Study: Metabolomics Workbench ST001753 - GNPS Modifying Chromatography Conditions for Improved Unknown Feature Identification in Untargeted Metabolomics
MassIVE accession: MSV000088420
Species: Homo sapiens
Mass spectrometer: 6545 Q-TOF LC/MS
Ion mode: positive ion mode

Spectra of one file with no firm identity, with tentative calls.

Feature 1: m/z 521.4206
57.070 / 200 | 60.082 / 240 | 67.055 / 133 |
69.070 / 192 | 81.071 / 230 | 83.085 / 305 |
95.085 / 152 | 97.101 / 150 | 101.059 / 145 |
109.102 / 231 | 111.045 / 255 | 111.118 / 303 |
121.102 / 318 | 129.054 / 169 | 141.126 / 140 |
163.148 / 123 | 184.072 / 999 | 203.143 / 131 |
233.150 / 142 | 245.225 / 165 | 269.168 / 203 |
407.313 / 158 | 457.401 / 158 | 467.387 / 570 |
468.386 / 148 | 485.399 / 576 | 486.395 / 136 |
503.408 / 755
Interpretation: Losses from the precursor: H2O to 503.408, 2 H2O to 485.399, 3 H2O to 467.387. Small ions: 83.085 C6H11+, 69.070 C5H9+, 57.070 C4H9+.

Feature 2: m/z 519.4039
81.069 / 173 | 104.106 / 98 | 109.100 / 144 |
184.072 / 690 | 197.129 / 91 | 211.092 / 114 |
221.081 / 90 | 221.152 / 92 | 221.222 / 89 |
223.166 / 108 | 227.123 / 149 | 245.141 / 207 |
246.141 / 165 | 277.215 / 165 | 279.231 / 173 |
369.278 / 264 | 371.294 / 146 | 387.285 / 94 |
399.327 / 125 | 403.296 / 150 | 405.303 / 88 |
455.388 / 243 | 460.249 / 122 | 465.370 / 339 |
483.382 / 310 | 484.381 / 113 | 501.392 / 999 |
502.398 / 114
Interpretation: Losses from the precursor: H2O to 501.392, 2 H2O to 483.382, 3 H2O to 465.370, CH2O2 + H2O to 455.388. Small ions: 109.100 C8H13+, 81.069 C6H9+.

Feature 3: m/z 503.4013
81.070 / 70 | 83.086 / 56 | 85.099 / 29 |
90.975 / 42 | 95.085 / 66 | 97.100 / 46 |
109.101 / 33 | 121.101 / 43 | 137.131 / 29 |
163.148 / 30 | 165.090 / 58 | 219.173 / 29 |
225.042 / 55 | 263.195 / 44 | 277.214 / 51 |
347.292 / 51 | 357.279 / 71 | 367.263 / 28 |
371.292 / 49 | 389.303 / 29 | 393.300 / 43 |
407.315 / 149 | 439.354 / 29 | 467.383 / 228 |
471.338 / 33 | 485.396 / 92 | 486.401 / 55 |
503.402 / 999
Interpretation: Small ions: 95.085 C7H11+, 83.086 C6H11+, 81.070 C6H9+.

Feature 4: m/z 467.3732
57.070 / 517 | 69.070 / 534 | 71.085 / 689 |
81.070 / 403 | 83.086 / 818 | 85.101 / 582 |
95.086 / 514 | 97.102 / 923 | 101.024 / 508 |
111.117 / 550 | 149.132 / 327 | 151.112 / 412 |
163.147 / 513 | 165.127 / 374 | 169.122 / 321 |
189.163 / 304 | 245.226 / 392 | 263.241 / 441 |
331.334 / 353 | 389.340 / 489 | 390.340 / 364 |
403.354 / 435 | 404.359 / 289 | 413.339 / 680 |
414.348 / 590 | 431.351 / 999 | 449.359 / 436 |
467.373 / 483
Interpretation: Losses from the precursor: 2 H2O to 431.351. Fragment formulas: 431.351 C28H47O3+, 111.117 C8H15+, 97.102 C7H13+, 85.101 C6H13+, 83.086 C6H11+, 71.085 C5H11+. Tentative composition C28H51O5+.

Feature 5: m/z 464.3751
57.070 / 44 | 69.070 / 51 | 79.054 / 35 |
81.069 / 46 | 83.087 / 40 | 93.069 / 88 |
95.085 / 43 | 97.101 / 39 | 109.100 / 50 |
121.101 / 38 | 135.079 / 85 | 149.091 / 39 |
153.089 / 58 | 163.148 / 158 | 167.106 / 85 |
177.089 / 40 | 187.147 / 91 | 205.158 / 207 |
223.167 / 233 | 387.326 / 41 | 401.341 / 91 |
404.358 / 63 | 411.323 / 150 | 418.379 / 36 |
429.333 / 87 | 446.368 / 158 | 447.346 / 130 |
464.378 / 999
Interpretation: Small ions: 163.148 C12H19+, 93.069 C7H9+, 69.070 C5H9+.

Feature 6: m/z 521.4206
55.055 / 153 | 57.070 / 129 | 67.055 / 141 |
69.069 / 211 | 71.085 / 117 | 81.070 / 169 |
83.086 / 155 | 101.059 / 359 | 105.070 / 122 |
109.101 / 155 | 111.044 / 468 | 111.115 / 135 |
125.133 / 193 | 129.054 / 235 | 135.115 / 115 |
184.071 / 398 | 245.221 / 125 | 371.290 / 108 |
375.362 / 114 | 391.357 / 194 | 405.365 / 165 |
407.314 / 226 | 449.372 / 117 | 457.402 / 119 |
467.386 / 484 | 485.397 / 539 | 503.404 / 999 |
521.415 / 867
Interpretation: Losses from the precursor: CH2O2 + H2O to 457.402, C6H10O4 to 375.362. Small ions: 109.101 C8H13+, 81.070 C6H9+, 69.069 C5H9+.

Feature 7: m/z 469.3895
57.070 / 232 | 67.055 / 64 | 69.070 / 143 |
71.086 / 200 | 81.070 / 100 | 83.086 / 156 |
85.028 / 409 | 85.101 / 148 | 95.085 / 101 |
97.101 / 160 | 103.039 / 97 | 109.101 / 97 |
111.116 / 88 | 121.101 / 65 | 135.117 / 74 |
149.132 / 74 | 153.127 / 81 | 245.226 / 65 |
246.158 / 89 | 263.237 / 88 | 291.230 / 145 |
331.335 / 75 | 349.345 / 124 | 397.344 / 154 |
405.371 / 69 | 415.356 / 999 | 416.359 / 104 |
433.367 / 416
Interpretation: Losses from the precursor: 2 H2O to 433.367, 3 H2O to 415.356. Ranked ion formulas (unconfirmed): C28H53O5+, score 0.69. The first would be C28H52O5 as [M+H]+. Under C28H53O5+: assigned ions: 433.367 C28H49O3+, 415.356 C28H47O2+, 85.028 C4H5O2+. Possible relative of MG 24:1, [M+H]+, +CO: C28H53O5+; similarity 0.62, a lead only.

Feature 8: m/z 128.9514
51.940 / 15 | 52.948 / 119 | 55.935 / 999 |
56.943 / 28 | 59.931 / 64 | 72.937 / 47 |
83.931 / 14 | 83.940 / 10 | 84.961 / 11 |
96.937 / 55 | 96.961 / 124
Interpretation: Reads as inorganic or metal-containing ion.
